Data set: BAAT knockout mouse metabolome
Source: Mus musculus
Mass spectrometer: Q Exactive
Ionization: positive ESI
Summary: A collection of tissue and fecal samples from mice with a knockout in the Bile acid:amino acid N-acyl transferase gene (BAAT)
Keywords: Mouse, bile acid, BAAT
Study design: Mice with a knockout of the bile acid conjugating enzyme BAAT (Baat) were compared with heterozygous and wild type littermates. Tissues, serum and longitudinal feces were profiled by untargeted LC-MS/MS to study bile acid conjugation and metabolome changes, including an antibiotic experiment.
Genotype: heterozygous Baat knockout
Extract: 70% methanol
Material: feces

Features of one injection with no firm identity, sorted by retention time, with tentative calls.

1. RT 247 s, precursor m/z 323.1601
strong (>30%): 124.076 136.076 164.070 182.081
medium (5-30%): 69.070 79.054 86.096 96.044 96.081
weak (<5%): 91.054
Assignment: Ion formula probably C16H23N2O5+. This ion alone may not settle the call.
Fragment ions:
- m/z 69.070 C5H9+
- m/z 79.054 C6H7+
- m/z 86.096 C5H12N+
- m/z 91.054 C7H7+
- m/z 96.044 C5H6NO+
- m/z 96.081 C6H10N+
- m/z 124.076 C7H10NO+
- m/z 136.076 C8H10NO+
- m/z 164.070 C9H10NO2+
- m/z 182.081 C9H12NO3+

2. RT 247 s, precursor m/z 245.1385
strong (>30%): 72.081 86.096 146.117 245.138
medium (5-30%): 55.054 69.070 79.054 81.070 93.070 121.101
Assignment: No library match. No formula scored well. Small ions: 121.101 C9H13+, 93.070 C7H9+, 86.096 C5H12N+, 81.070 C6H9+, 79.054 C6H7+, 72.081 C4H10N+, 69.070 C5H9+, 55.054 C4H7+.

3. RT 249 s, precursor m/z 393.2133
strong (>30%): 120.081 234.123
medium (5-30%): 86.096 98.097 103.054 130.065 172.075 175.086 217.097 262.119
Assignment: Tentatively Asn-Phe-Leu, CC(C)CC(NC(=O)C(Cc1ccccc1)NC(=O)C(N)CC(N)=O)C(=O)O or a related isomer (C19H28N4O5, [M+H]+). Class: Polypeptides.
Structure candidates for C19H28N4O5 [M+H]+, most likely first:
- Asn-Phe-Leu, CC(C)CC(NC(=O)C(Cc1ccccc1)NC(=O)C(N)CC(N)=O)C(=O)O (32%)
- Asn-Phe-Ile, CCC(C)C(NC(=O)C(Cc1ccccc1)NC(=O)C(N)CC(N)=O)C(=O)O (9%)
- something else (59%)
Fragment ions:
- m/z 86.096 C5H12N+
- m/z 98.097 C6H12N+
- m/z 103.054 C8H7+
- m/z 120.081 C8H10N+
- m/z 130.065 C9H8N+
- m/z 172.075 C11H10NO+
- m/z 175.086 C10H11N2O+
- m/z 217.097 C12H13N2O2+
- m/z 234.123 C12H16N3O2+
- m/z 262.119 C13H16N3O3+

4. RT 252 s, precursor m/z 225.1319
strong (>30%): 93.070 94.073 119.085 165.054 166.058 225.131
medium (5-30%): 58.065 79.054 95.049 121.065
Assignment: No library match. No formula scored well. Losses from the precursor: C3H9N to 166.058. Small ions: 121.065 C8H9O+, 119.085 C9H11+, 95.049 C6H7O+, 93.070 C7H9+, 79.054 C6H7+, 58.065 C3H8N+.

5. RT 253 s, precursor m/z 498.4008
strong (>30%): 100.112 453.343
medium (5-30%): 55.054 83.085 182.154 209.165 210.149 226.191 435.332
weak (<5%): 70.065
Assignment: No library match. No formula scored well. Losses from the precursor: C2H7N to 453.343. Small ions: 100.112 C6H14N+, 83.085 C6H11+, 55.054 C4H7+.

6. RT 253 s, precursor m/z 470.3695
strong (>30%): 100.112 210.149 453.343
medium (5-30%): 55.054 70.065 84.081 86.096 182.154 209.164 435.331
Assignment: [M+NH4]+ of C24H44N4O4; best candidate, uncertain: O=C1CCCCC(=O)NCCCCCCNC(=O)CCCCC(=O)NCCCCCCN1. Class: Lactams.
Structure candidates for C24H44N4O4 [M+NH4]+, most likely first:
- O=C1CCCCC(=O)NCCCCCCNC(=O)CCCCC(=O)NCCCCCCN1 (55%)
- something else (45%)
Fragment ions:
- m/z 55.054 C4H7+
- m/z 70.065 C4H8N+
- m/z 84.081 C5H10N+
- m/z 86.096 C5H12N+
- m/z 100.112 C6H14N+
- m/z 182.154 C11H20NO+
- m/z 209.164 C12H21N2O+
- m/z 210.149 C12H20NO2+
- m/z 435.331 C24H43N4O3+ (H2O + NH3 lost)
- m/z 453.343 C24H45N4O4+ (NH3 lost)

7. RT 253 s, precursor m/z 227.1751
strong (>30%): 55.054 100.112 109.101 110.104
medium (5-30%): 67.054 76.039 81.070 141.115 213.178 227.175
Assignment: Ion formula probably C12H23N2O2+.
Fragment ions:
- m/z 55.054 C4H7+
- m/z 67.054 C5H7+
- m/z 76.039 C2H6NO2+
- m/z 81.070 C6H9+
- m/z 100.112 C6H14N+
- m/z 109.101 C8H13+
- m/z 227.175 precursor

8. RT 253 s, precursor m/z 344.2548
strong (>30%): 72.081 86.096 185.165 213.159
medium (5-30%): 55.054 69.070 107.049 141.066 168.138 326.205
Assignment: Tentatively Val-Leu-Ile, CCC(C)C(NC(=O)C(CC(C)C)NC(=O)C(N)C(C)C)C(=O)O or a related isomer (C17H33N3O4, [M+H]+). Class: Polypeptides.
Structure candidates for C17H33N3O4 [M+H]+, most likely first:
- Val-Ile-Ile, CCC(C)C(NC(=O)C(NC(=O)C(N)C(C)C)C(C)CC)C(=O)O (6%)
- Val-Ile-Leu, CCC(C)C(NC(=O)C(N)C(C)C)C(=O)NC(CC(C)C)C(=O)O (4%)
- Val-Leu-Ile, CCC(C)C(NC(=O)C(CC(C)C)NC(=O)C(N)C(C)C)C(=O)O (3%)
- something else (87%)
Fragment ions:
- m/z 55.054 C4H7+
- m/z 69.070 C5H9+
- m/z 72.081 C4H10N+
- m/z 86.096 C5H12N+
- m/z 107.049 C7H7O+
- m/z 141.066 C6H9N2O2+
- m/z 168.138 C10H18NO+
- m/z 185.165 C10H21N2O+
- m/z 213.159 C11H21N2O2+

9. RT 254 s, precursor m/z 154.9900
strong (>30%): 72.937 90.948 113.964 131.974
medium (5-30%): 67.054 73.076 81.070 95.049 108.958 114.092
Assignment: Reads as iron adduct ion (FeC4H7N2O+).

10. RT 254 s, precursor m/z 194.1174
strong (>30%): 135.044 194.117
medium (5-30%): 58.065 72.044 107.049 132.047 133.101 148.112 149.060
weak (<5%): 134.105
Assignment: [M]+ of C11H16NO2; best candidate, uncertain: (4-carboxyphenyl)methyl-trimethylazanium, C[N+](C)(C)Cc1ccc(C(=O)O)cc1.
Structure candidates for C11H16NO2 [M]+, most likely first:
- (4-carboxyphenyl)methyl-trimethylazanium, C[N+](C)(C)Cc1ccc(C(=O)O)cc1 (54%)
- (3-carboxyphenyl)methyl-trimethylazanium, C[N+](C)(C)Cc1cccc(C(=O)O)c1 (6%)
- something else (40%)
Fragment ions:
- m/z 58.065 C3H8N+
- m/z 72.044 C3H6NO+
- m/z 107.049 C7H7O+ (C4H9NO lost)
- m/z 133.101 C10H13+ (CH3NO2 lost)
- m/z 135.044 C8H7O2+ (C3H9N lost)
- m/z 148.112 C10H14N+ (CH2O2 lost)
- m/z 149.060 C9H9O2+ (C2H7N lost)
- m/z 194.117 precursor

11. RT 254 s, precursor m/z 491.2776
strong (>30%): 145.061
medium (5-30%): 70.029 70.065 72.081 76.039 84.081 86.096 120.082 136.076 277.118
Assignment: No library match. No formula scored well. Small ions: 145.061 C5H9N2O3+, 136.076 C8H10NO+, 86.096 C5H12N+, 84.081 C5H10N+, 76.039 C2H6NO2+, 72.081 C4H10N+, 70.065 C4H8N+, 70.029 C3H4NO+.

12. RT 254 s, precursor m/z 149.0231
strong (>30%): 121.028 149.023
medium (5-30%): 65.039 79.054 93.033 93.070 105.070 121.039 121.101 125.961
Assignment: Composition C8H5O3+; not identified further.

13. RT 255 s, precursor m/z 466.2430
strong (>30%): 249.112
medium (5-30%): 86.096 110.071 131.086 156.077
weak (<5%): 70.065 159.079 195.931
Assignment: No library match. No formula scored well. Small ions: 156.077 C6H10N3O2+, 131.086 C10H11+, 110.071 C5H8N3+, 86.096 C5H12N+.

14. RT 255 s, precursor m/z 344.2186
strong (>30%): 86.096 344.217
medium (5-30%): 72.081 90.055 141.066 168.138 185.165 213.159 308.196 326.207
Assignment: Likely formula C16H29N3O5 ([M+H]+, ion C16H30N3O5+).
Fragment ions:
- m/z 72.081 C4H10N+
- m/z 86.096 C5H12N+
- m/z 90.055 C3H8NO2+
- m/z 141.066 C6H9N2O2+
- m/z 168.138 C10H18NO+
- m/z 185.165 C10H21N2O+
- m/z 213.159 C11H21N2O2+
- m/z 308.196 C16H26N3O3+ (2 H2O lost)
- m/z 326.207 C16H28N3O4+ (H2O lost)
- m/z 344.217 precursor

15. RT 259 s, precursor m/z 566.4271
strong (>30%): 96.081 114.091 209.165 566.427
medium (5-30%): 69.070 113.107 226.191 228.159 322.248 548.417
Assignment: Ion formula probably C30H56N5O5+. Class: Lactams.
Structure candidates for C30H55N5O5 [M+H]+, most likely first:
- O=C1CCCCCNC(=O)CCCCCNC(=O)CCCCCNC(=O)CCCCCNC(=O)CCCCCN1 (48%)
- something else (52%)
Fragment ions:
- m/z 69.070 C5H9+
- m/z 96.081 C6H10N+
- m/z 113.107 C6H13N2+
- m/z 114.091 C6H12NO+
- m/z 209.165 C12H21N2O+
- m/z 226.191 C12H24N3O+
- m/z 228.159 C12H22NO3+
- m/z 322.248 C18H32N3O2+
- m/z 548.417 C30H54N5O4+ (H2O lost)
- m/z 566.427 precursor
